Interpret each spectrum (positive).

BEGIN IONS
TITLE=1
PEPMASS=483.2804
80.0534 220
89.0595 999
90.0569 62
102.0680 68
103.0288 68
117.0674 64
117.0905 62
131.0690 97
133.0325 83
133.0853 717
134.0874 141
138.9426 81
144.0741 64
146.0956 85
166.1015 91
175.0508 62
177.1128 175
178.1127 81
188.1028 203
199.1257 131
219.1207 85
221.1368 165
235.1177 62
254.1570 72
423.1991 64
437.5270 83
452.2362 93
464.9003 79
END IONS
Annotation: Ion formula probably C22H43O11+. This ion alone may not settle the call. Confidence 0.54. Elutes at 3.5 min.
Fragment ions: m/z 235.1177 C10H19O6+; m/z 221.1368 C10H21O5+; m/z 177.1128 C8H17O4+; m/z 133.0853 C6H13O3+; m/z 131.0690 C6H11O3+; m/z 117.0905 C6H13O2+; m/z 89.0595 C4H9O2+

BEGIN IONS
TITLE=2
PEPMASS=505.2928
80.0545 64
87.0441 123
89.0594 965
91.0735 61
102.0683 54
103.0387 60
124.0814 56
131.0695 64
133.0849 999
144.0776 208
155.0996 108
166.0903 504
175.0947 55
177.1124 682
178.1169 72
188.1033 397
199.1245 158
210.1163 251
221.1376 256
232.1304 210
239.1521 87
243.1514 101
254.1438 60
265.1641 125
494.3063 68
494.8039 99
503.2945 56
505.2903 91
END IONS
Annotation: Small ions: 103.0387 C4H7O3+, 89.0594 C4H9O2+, 87.0441 C4H7O2+. Elutes at 3.5 min.

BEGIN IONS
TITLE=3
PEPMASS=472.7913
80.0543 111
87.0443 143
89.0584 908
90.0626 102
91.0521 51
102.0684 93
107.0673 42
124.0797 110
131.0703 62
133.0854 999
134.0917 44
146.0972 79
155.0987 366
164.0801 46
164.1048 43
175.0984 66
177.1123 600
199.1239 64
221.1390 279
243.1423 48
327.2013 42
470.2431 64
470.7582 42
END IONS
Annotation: Small ions: 146.0972 C10H12N+, 131.0703 C6H11O3+, 87.0443 C4H7O2+. Elutes at 3.4 min.

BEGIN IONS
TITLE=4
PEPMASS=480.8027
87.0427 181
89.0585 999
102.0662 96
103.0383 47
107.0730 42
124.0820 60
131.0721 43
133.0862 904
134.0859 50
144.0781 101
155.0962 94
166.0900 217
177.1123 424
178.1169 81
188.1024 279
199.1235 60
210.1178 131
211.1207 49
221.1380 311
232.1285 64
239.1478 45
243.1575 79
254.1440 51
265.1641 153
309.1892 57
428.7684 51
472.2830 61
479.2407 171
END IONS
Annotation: Small ions: 133.0862 C6H13O3+, 89.0585 C4H9O2+. Elutes at 3.4 min.

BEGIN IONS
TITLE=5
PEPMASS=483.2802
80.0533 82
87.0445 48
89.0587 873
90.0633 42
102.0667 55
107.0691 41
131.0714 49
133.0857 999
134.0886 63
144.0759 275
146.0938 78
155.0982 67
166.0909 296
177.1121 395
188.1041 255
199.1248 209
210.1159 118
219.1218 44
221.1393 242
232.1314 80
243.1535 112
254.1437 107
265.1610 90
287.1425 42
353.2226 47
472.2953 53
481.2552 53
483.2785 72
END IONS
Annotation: Ion formula probably C22H43O11+. This ion alone may not settle the call. Confidence 0.54. Elutes at 3.4 min.
Fragment ions: m/z 483.2785 C22H43O11+ (precursor); m/z 221.1393 C10H21O5+; m/z 219.1218 C10H19O5+; m/z 177.1121 C8H17O4+; m/z 133.0857 C6H13O3+; m/z 107.0691 C4H11O3+; m/z 89.0587 C4H9O2+; m/z 87.0445 C4H7O2+

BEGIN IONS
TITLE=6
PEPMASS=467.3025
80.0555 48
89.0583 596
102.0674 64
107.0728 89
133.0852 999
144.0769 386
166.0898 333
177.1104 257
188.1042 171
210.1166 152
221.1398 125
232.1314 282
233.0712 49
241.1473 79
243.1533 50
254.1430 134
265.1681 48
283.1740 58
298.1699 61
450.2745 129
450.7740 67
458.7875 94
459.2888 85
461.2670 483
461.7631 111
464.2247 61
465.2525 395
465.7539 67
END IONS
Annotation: Ion formula probably C26H43O7+. A better scan would help confirm this. Elutes at 3.4 min.

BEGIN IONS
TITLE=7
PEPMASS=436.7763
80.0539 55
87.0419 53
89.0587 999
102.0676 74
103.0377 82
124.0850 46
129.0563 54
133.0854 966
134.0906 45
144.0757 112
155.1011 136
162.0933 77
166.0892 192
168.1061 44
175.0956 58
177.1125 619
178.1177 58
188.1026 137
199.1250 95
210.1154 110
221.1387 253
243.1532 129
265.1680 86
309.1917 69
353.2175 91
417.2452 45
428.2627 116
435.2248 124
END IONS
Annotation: Small ions: 144.0757 C5H10N3O2+, 89.0587 C4H9O2+. Elutes at 3.4 min.

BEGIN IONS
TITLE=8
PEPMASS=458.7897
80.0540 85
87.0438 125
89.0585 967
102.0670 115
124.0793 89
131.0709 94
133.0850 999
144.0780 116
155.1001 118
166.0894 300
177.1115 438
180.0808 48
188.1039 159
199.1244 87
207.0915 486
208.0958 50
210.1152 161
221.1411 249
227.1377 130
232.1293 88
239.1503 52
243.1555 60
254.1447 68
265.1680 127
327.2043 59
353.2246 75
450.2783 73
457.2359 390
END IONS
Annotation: Small ions: 131.0709 C6H11O3+, 89.0585 C4H9O2+, 87.0438 C4H7O2+. Elutes at 3.4 min.

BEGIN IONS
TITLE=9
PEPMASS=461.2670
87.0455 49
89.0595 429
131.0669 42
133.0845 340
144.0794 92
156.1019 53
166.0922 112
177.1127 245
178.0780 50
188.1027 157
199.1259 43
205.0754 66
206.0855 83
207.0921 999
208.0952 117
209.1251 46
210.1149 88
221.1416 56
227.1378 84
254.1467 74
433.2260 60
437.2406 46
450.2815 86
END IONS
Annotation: Ion formula probably C26H33N6O2+. Confidence 0.58. Elutes at 3.4 min.
Fragment ions: m/z 207.0921 C14H11N2+; m/z 205.0754 C14H9N2+; m/z 156.1019 C8H14NO2+
Structure candidates for C26H32N6O2 [M+H]+, most likely first: CCCCC(=O)N(Cc1ccc(-c2ccccc2-c2nn[nH]n2)cc1)CC1(C(N)=O)CCCC1 (in silico) 0.11; CCCc1nc(C(C)(C)O)c(C(C)(C)O)n1Cc1ccc(-c2ccccc2-c2nn[nH]n2)cc1 0.03; other 0.86

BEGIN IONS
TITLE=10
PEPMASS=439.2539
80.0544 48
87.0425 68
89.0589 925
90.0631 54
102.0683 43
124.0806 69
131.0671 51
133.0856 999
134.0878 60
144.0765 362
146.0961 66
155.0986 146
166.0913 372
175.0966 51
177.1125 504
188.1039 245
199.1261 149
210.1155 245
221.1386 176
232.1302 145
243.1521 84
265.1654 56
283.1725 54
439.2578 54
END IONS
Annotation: Small ions: 146.0961 C10H12N+, 89.0589 C4H9O2+. Elutes at 3.3 min.

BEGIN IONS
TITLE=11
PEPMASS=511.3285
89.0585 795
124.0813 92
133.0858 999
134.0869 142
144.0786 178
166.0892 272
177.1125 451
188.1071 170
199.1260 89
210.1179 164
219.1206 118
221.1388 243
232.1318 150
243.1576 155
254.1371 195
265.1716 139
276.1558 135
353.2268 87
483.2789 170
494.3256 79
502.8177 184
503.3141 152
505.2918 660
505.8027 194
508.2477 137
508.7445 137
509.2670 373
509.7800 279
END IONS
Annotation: Ion formula probably C28H47O8+. A better scan would help confirm this. Elutes at 3.5 min.

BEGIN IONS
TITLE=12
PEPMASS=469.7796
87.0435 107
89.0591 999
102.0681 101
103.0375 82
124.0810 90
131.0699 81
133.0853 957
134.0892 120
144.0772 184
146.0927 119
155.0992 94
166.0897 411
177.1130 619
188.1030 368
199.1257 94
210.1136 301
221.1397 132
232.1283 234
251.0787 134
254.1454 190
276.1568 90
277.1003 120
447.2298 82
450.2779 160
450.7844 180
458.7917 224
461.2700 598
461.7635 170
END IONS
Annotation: Small ions: 89.0591 C4H9O2+, 87.0435 C4H7O2+. Elutes at 3.4 min.

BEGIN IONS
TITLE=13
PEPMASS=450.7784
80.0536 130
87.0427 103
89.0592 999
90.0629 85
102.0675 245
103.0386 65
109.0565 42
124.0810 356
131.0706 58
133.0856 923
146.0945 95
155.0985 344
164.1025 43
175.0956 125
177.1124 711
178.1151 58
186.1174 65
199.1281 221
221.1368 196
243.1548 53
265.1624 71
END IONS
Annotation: Small ions: 131.0706 C6H11O3+, 103.0386 C4H7O3+, 89.0592 C4H9O2+. Elutes at 3.4 min.

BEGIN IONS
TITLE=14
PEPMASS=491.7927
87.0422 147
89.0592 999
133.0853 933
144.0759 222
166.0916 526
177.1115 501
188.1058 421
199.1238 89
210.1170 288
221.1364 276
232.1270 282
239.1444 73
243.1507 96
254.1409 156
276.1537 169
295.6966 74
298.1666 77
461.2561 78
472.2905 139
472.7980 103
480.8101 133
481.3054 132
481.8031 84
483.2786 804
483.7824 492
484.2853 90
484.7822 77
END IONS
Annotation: Small ions: 144.0759 C5H10N3O2+, 89.0592 C4H9O2+. Elutes at 3.4 min.

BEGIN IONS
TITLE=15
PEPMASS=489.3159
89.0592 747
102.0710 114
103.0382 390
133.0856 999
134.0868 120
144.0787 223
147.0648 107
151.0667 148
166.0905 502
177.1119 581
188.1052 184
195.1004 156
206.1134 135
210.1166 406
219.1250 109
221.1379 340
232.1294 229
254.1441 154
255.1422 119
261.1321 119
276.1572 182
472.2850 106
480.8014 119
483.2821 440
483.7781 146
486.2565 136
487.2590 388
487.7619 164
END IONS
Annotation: Small ions: 103.0382 C4H7O3+, 89.0592 C4H9O2+. Elutes at 3.4 min.

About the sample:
Organism: Homo sapiens
Mass spectrometer: maXis
Study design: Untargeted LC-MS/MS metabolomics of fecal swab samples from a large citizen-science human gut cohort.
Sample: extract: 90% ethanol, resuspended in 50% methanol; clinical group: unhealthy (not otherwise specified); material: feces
Title: AmericanGut3K dataset
